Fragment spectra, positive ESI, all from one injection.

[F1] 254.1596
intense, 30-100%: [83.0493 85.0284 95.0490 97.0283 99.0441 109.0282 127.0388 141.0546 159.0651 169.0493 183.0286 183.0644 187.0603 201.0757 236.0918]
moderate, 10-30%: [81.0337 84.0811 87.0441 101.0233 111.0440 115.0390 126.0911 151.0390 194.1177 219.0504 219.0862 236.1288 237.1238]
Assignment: Best ion formula, uncertain: C10H24NO6+. This spectrum alone may not be enough to confirm it. tR 0.9 min.
Annotated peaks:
- 159.0651: C7H11O4+ loss of C3H13NO2
- 141.0546: C7H9O3+
- 127.0388: C6H7O3+
- 115.0390: C5H7O3+
- 111.0440: C6H7O2+
- 109.0282: C6H5O2+
- 101.0233: C4H5O3+
- 99.0441: C5H7O2+
- 97.0283: C5H5O2+
- 95.0490: C6H7O+
- 87.0441: C4H7O2+
- 85.0284: C4H5O2+
- 83.0493: C5H7O+
- 81.0337: C5H5O+

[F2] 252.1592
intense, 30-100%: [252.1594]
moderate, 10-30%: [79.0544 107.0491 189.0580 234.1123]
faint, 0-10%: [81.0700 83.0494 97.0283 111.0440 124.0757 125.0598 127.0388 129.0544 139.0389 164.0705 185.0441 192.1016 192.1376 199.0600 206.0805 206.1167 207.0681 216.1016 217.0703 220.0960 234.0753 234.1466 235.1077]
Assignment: Best ion formula, uncertain: C14H22NO3+. tR 1.1 min.
Annotated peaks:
- 252.1594: precursor
- 206.1167: C12H16NO2+ loss of C2H6O
- 192.1376: C12H18NO+ loss of C2H4O2
- 192.1016: C11H14NO2+ loss of C3H8O
- 164.0705: C9H10NO2+ loss of C5H12O
- 139.0389: C7H7O3+
- 129.0544: C6H9O3+
- 127.0388: C6H7O3+
- 125.0598: C7H9O2+
- 124.0757: C7H10NO+
- 111.0440: C6H7O2+
- 107.0491: C7H7O+
- 97.0283: C5H5O2+
- 83.0494: C5H7O+
- 81.0700: C6H9+
- 79.0544: C6H7+

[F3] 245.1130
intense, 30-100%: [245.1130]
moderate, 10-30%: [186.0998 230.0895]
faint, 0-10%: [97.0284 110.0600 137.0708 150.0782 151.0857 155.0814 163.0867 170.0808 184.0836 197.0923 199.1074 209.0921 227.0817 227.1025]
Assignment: Likely Palythine, COC1=C(NCC(=O)O)CC(O)(CO)CC1=N (C10H16N2O5, [M+H]+). Likely class: Carboxylic acids and derivatives. tR 0.9 min.
Candidates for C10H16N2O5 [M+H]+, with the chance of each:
- 0.79 Palythine, COC1=C(NCC(=O)O)CC(O)(CO)CC1=N
- 0.21 other
Annotated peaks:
- 245.1130: precursor
- 230.0895: C9H14N2O5+•
- 227.1025: C10H15N2O4+ loss of H2O
- 209.0921: C10H13N2O3+ loss of 2 H2O
- 199.1074: C9H15N2O3+ loss of CH2O2
- 197.0923: C9H13N2O3+ loss of CH4O2
- 170.0808: C8H12NO3+ loss of C2H5NO2
- 151.0857: C8H11N2O+ loss of C2H6O4
- 137.0708: C7H9N2O+
- 97.0284: C5H5O2+

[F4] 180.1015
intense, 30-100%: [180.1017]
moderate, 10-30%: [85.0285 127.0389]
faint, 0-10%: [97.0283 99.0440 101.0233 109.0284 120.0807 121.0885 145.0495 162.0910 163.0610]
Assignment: Fragments with one fitting formula: 99.0440 C5H7O2+, 97.0283 C5H5O2+, 85.0285 C4H5O2+. tR 0.9 min.

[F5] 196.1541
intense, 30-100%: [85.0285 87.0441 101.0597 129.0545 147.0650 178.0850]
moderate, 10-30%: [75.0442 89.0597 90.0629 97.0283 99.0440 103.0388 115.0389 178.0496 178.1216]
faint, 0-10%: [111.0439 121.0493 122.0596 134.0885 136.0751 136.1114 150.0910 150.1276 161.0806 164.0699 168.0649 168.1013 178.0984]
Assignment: Best ion formula, uncertain: C8H22NO4+. tR 1.0 min.
Annotated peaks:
- 103.0388: C4H7O3+ loss of C4H15NO
- 101.0597: C5H9O2+ loss of C3H13NO2
- 99.0440: C5H7O2+ loss of C3H15NO2
- 89.0597: C4H9O2+
- 87.0441: C4H7O2+
- 85.0285: C4H5O2+
- 75.0442: C3H7O2+

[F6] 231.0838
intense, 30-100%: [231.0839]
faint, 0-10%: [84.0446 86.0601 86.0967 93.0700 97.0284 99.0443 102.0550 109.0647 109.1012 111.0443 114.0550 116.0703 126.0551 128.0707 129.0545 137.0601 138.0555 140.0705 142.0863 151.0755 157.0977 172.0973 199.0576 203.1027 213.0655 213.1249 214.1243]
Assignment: Mass differences fit CH4O to 199.0576. Fragments with one fitting formula: 140.0705 C7H10NO2+, 128.0707 C6H10NO2+, 126.0551 C6H8NO2+, 114.0550 C5H8NO2+, 102.0550 C4H8NO2+, 93.0700 C7H9+, 86.0601 C4H8NO+, 84.0446 C4H6NO+. Often a marker: 84.0446 (glutamate or glutamine fragment); isomers are possible. tR 1.0 min.

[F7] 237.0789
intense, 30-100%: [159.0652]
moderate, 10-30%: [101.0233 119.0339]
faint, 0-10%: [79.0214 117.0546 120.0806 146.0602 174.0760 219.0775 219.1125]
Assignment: Tentative formulas, best first: C9H17O5S+, score 0.63. If right, neutral C9H16O5S, [M+H]+. If C9H17O5S+: fragment formulas: 159.0652 C7H11O4+, 119.0339 C4H7O4+, 117.0546 C5H9O3+, 101.0233 C4H5O3+, 79.0214 C2H7OS+. tR 1.1 min.

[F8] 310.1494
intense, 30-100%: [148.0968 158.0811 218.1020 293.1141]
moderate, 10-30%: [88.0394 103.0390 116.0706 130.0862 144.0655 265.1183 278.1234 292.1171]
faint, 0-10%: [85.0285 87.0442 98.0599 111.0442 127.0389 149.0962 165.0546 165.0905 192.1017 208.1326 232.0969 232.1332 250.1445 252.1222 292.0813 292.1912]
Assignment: C12H24NO8+; most likely C12H23NO8 as [M+H]+. No structure assigned. tR 0.8 min.
Candidates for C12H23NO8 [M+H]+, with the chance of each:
- 0.07 COC1OC(CC2(CO)NCC(O)C2O)C(O)C(O)C1O
- 0.05 COC1OC(CN2CC(O)C(O)C2CO)C(O)C(O)C1O
- 0.88 other
Annotated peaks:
- 278.1234: C11H20NO7+ loss of CH4O
- 218.1020: C9H16NO5+ loss of C3H8O3
- 192.1017: C11H14NO2+
- 165.0905: C10H13O2+
- 165.0546: C9H9O3+
- 158.0811: C7H12NO3+
- 149.0962: C10H13O+
- 148.0968: C6H14NO3+
- 144.0655: C6H10NO3+
- 130.0862: C6H12NO2+
- 127.0389: C6H7O3+
- 116.0706: C5H10NO2+
- 111.0442: C6H7O2+
- 103.0390: C4H7O3+
- 98.0599: C5H8NO+
- 88.0394: C3H6NO2+
- 87.0442: C4H7O2+
- 85.0285: C4H5O2+

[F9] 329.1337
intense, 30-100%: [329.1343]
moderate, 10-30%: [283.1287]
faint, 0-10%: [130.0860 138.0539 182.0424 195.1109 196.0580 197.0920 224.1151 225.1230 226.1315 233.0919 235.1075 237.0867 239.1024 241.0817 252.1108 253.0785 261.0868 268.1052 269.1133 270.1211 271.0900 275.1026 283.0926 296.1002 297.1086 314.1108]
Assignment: Tentatively CC=C(NC1=C(OC)C(=NCC(=O)O)CC(O)(CO)C1)C(=O)O (C14H20N2O7, [M+H]+). Likely class: Carboxylic acids and derivatives. tR 0.9 min.
Candidates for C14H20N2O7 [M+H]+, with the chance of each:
- 0.56 CC=C(NC1=C(OC)C(=NCC(=O)O)CC(O)(CO)C1)C(=O)O
- 0.09 COC1=C(NCC(=O)O)CC(=CO)C=C1NC(C(=O)O)C(C)O
- 0.35 other
Annotated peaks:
- 329.1343: precursor
- 314.1108: C13H18N2O7+•
- 297.1086: C13H17N2O6+ loss of CH4O
- 296.1002: C13H16N2O6+•
- 283.1287: C13H19N2O5+ loss of CH2O2
- 283.0926: C12H15N2O6+ loss of C2H6O
- 275.1026: C14H15N2O4+ loss of 3 H2O
- 270.1211: C12H18N2O5+•
- 269.1133: C12H17N2O5+ loss of C2H4O2
- 268.1052: C12H16N2O5+•
- 261.0868: C13H13N2O4+ loss of CH8O3
- 252.1108: C12H16N2O4+•
- 241.0817: C10H13N2O5+ loss of C4H8O2
- 239.1024: C11H15N2O4+ loss of C3H6O3
- 237.0867: C11H13N2O4+ loss of C3H8O3
- 235.1075: C12H15N2O3+ loss of C2H6O4
- 233.0919: C12H13N2O3+ loss of C2H8O4
- 226.1315: C11H18N2O3+•
- 225.1230: C11H17N2O3+
- 197.0920: C9H13N2O3+
- 130.0860: C6H12NO2+

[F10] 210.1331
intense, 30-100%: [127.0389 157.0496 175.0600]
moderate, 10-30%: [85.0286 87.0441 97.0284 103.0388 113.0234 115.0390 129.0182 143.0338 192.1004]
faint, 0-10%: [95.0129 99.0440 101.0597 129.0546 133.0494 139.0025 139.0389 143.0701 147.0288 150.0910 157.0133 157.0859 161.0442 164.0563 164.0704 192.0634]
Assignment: Best ion formula, uncertain: C8H20NO5+. Another ion of the same compound would help confirm this. tR 0.9 min.

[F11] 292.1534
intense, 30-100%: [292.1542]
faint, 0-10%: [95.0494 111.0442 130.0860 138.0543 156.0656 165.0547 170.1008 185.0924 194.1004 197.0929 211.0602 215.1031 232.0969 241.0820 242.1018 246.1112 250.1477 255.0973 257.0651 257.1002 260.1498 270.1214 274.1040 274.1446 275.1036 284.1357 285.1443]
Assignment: Best ion formula, uncertain: C16H22NO4+. This scan alone may not settle the call. tR 1.1 min.

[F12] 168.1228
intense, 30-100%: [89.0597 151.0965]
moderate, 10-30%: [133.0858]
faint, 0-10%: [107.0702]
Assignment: Likely Triethylene glycol, OCCOCCOCCO (C6H14O4, [M+NH4]+). Likely class: Organooxygen compounds. tR 1.1 min.
Candidates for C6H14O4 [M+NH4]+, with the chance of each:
- 0.81 Triethylene glycol, OCCOCCOCCO
- 0.19 other
Annotated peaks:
- 151.0965: C6H15O4+ loss of NH3
- 133.0858: C6H13O3+ loss of H2O + NH3
- 107.0702: C4H11O3+ loss of C2H7NO
- 89.0597: C4H9O2+ loss of C2H9NO2

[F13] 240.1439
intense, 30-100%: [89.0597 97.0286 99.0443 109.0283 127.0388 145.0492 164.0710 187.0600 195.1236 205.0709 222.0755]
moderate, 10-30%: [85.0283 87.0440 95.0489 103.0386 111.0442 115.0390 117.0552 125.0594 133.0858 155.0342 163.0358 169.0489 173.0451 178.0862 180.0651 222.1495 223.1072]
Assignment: Best ion formula, uncertain: C9H22NO6+. This spectrum alone may not be enough to confirm it. tR 0.8 min.
Annotated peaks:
- 195.1236: C8H19O5+ loss of CH3NO
- 145.0492: C6H9O4+ loss of C3H13NO2
- 133.0858: C6H13O3+
- 127.0388: C6H7O3+
- 125.0594: C7H9O2+
- 117.0552: C5H9O3+
- 115.0390: C5H7O3+
- 111.0442: C6H7O2+
- 109.0283: C6H5O2+
- 103.0386: C4H7O3+
- 99.0443: C5H7O2+
- 97.0286: C5H5O2+
- 95.0489: C6H7O+
- 89.0597: C4H9O2+
- 87.0440: C4H7O2+
- 85.0283: C4H5O2+

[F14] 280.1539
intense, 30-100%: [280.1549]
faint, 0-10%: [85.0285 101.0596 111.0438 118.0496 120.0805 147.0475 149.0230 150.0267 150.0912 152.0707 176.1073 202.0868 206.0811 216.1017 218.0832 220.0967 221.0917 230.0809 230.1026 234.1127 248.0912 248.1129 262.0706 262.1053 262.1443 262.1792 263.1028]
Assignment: Best ion formula, uncertain: C15H22NO4+. tR 1.1 min.

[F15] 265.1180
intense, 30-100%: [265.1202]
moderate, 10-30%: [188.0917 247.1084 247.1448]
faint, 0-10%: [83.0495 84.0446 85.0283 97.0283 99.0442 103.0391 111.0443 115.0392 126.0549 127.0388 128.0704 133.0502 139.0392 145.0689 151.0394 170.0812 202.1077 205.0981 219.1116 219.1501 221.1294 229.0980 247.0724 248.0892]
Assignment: Mass differences fit H2O to 247.1084, 2 H2O to 229.0980, CO2 to 221.1294, CH2O2 to 219.1116. Fragments with one fitting formula: 170.0812 C8H12NO3+, 139.0392 C7H7O3+, 128.0704 C6H10NO2+, 127.0388 C6H7O3+, 126.0549 C6H8NO2+, 115.0392 C5H7O3+, 111.0443 C6H7O2+, 103.0391 C4H7O3+, 99.0442 C5H7O2+, 97.0283 C5H5O2+, 85.0283 C4H5O2+, 84.0446 C4H6NO+, 83.0495 C5H7O+. tR 1.1 min.

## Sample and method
Source given for the study: Ocean Environmental Samples
Acquired on: Q Exactive
Sample: method: Q Exactive LC-MS
Project: 220420 PlumesBlooms EnvMetabOrbi
Accession: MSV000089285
